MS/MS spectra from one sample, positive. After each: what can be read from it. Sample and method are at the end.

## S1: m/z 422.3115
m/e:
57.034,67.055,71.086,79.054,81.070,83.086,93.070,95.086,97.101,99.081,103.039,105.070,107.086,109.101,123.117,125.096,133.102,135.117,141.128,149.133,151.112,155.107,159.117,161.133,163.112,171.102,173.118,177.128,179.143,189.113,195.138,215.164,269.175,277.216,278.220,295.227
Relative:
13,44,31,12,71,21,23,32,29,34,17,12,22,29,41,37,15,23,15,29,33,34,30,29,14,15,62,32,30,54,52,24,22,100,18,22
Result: Probably MG 18:1;O3, C21H40O7, as [M+NH4]+. (p = 0.84). Observed at 227 s.
Peak assignments: 295.227 C18H31O3+; 277.216 C18H29O2+; 215.164 C12H23O3+; 195.138 C12H19O2+; 189.113 C9H17O4+; 179.143 C12H19O+; 177.128 C12H17O+; 173.118 C9H17O3+; 171.102 C9H15O3+; 163.112 C11H15O+; 161.133 C12H17+; 159.117 C12H15+; 155.107 C9H15O2+; 151.112 C10H15O+; 149.133 C11H17+; 141.128 C9H17O+; 135.117 C10H15+; 133.102 C10H13+; 125.096 C8H13O+; 123.117 C9H15+; 109.101 C8H13+; 107.086 C8H11+; 105.070 C8H9+; 103.039 C4H7O3+; 99.081 C6H11O+; 97.101 C7H13+; 95.086 C7H11+; 93.070 C7H9+; 83.086 C6H11+; 81.070 C6H9+; 79.054 C6H7+; 71.086 C5H11+; 67.055 C5H7+; 57.034 C3H5O+

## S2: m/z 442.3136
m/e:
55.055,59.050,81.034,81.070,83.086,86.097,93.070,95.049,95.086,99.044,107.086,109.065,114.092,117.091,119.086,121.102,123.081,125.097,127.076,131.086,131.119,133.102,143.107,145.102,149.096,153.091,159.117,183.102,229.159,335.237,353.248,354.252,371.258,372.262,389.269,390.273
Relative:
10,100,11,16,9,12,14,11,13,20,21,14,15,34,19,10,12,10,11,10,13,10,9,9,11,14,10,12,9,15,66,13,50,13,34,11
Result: By mass alone: 159.117 C12H15+, 153.091 C9H13O2+, 149.096 C10H13O+, 145.102 C11H13+, 143.107 C8H15O2+, 133.102 C10H13+, 131.119 C6H15N2O+, 131.086 C10H11+, 127.076 C7H11O2+, 125.097 C8H13O+, 123.081 C8H11O+, 121.102 C9H13+, 119.086 C9H11+, 117.091 C6H13O2+, 114.092 C6H12NO+, 109.065 C7H9O+, 107.086 C8H11+, 99.044 C5H7O2+, 95.086 C7H11+, 95.049 C6H7O+, 93.070 C7H9+, 86.097 C5H12N+, 83.086 C6H11+, 81.070 C6H9+, 81.034 C5H5O+, 59.050 C3H7O+, 55.055 C4H7+. No confident formula. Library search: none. Observed at 226 s.

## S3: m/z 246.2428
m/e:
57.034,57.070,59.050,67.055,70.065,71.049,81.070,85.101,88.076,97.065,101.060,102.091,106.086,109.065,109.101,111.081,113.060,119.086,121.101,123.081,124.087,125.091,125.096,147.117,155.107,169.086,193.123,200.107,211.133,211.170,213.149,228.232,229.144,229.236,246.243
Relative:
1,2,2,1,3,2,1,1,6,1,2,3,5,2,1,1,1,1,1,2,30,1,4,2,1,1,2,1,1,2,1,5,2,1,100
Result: Composition C14H32NO2+; not identified further. Observed at 223 s.

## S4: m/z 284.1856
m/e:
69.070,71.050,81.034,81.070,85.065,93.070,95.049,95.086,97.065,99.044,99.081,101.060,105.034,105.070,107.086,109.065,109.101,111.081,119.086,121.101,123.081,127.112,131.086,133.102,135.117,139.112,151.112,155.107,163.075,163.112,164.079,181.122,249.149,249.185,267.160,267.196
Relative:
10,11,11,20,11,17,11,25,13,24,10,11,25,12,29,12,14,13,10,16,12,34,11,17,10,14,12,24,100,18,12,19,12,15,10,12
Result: Ion C15H26NO4+, likely [M+NH4]+ of C15H22O4; structure open. Class: Benzene and substituted derivatives. (p = 0.97). Observed at 225 s.
Peak assignments: 267.160 C15H23O4+ (loss of NH3); 249.149 C15H21O3+ (loss of H2O + NH3); 181.122 C11H17O2+; 163.112 C11H15O+; 155.107 C9H15O2+; 151.112 C10H15O+; 139.112 C9H15O+; 135.117 C10H15+; 133.102 C10H13+; 131.086 C10H11+; 127.112 C8H15O+; 123.081 C8H11O+; 121.101 C9H13+; 119.086 C9H11+; 111.081 C7H11O+; 109.101 C8H13+; 109.065 C7H9O+; 107.086 C8H11+; 105.070 C8H9+; 105.034 C7H5O+; 101.060 C5H9O2+; 99.081 C6H11O+; 99.044 C5H7O2+; 97.065 C6H9O+; 95.086 C7H11+; 95.049 C6H7O+; 93.070 C7H9+; 85.065 C5H9O+; 81.070 C6H9+; 81.034 C5H5O+; 71.050 C4H7O+; 69.070 C5H9+

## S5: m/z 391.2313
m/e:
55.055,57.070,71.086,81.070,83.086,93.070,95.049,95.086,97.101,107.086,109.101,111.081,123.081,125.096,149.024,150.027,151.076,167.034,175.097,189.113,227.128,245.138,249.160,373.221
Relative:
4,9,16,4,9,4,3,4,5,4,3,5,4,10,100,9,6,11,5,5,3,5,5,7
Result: Best ion formula, uncertain: C19H35O8+. Observed at 223 s.
Peak assignments: 373.221 C19H33O7+ (loss of H2O); 245.138 C12H21O5+; 189.113 C9H17O4+; 175.097 C8H15O4+; 167.034 C8H7O4+; 151.076 C9H11O2+; 149.024 C8H5O3+; 125.096 C8H13O+; 123.081 C8H11O+; 111.081 C7H11O+; 97.101 C7H13+; 83.086 C6H11+; 71.086 C5H11+; 57.070 C4H9+

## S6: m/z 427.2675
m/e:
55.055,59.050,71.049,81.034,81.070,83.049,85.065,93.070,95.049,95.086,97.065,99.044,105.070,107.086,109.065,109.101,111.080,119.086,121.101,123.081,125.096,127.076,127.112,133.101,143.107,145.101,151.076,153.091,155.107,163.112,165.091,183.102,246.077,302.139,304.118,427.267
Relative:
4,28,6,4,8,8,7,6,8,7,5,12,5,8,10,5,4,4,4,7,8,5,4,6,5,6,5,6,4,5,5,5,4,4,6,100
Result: By mass alone: 163.112 C11H15O+, 155.107 C9H15O2+, 145.101 C11H13+, 143.107 C8H15O2+, 133.101 C10H13+, 127.112 C8H15O+, 127.076 C7H11O2+, 125.096 C8H13O+, 123.081 C8H11O+, 121.101 C9H13+, 119.086 C9H11+, 111.080 C7H11O+, 109.101 C8H13+, 109.065 C7H9O+, 107.086 C8H11+, 105.070 C8H9+, 99.044 C5H7O2+, 97.065 C6H9O+, 95.086 C7H11+, 95.049 C6H7O+, 93.070 C7H9+, 85.065 C5H9O+, 83.049 C5H7O+, 81.070 C6H9+, 81.034 C5H5O+, 71.049 C4H7O+, 59.050 C3H7O+, 55.055 C4H7+. No confident formula. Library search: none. Observed at 225 s.

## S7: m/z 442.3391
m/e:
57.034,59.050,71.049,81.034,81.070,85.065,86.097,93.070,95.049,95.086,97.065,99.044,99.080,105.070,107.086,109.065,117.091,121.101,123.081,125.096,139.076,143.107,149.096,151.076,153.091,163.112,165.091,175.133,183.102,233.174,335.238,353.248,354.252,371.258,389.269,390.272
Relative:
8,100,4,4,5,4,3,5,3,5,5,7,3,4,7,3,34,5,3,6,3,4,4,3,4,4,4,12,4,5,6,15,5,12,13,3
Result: Tentatively PPG (7), CC(O)COC(C)COC(C)COC(C)COC(C)COC(C)COC(C)CO (C21H44O8, [M+NH4]+). Class: Organooxygen compounds. A better scan would help confirm this. (p = 0.60). Observed at 224 s.
Peak assignments: 233.174 C12H25O4+; 183.102 C10H15O3+; 175.133 C9H19O3+; 149.096 C10H13O+; 143.107 C8H15O2+; 125.096 C8H13O+; 121.101 C9H13+; 117.091 C6H13O2+; 107.086 C8H11+; 99.044 C5H7O2+; 97.065 C6H9O+; 95.086 C7H11+; 93.070 C7H9+; 81.070 C6H9+; 59.050 C3H7O+; 57.034 C3H5O+
Chance of each structure for C21H44O8 [M+NH4]+: 60% PPG (7), CC(O)COC(C)COC(C)COC(C)COC(C)COC(C)COC(C)CO; 5% CC(O)COCC(C)OCC(C)OCC(C)OCC(C)OCC(C)OCC(C)O; 35% other

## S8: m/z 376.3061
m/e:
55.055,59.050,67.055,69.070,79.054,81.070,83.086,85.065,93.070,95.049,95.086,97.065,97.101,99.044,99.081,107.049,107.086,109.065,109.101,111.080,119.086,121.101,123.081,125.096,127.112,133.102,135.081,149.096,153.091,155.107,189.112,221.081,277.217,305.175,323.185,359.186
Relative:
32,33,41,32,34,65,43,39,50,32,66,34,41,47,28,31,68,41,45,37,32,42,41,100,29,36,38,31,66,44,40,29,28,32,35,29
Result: Best ion formula, uncertain: C20H42NO5+. (p = 0.76). Observed at 222 s.
Peak assignments: 277.217 C18H29O2+ (loss of C2H13NO3); 189.112 C9H17O4+; 155.107 C9H15O2+; 153.091 C9H13O2+; 149.096 C10H13O+; 135.081 C9H11O+; 133.102 C10H13+; 127.112 C8H15O+; 125.096 C8H13O+; 123.081 C8H11O+; 121.101 C9H13+; 119.086 C9H11+; 111.080 C7H11O+; 109.101 C8H13+; 109.065 C7H9O+; 107.086 C8H11+; 107.049 C7H7O+; 99.081 C6H11O+; 99.044 C5H7O2+; 97.101 C7H13+; 97.065 C6H9O+; 95.086 C7H11+; 95.049 C6H7O+; 93.070 C7H9+; 85.065 C5H9O+; 83.086 C6H11+; 81.070 C6H9+; 79.054 C6H7+; 69.070 C5H9+; 67.055 C5H7+; 59.050 C3H7O+; 55.055 C4H7+

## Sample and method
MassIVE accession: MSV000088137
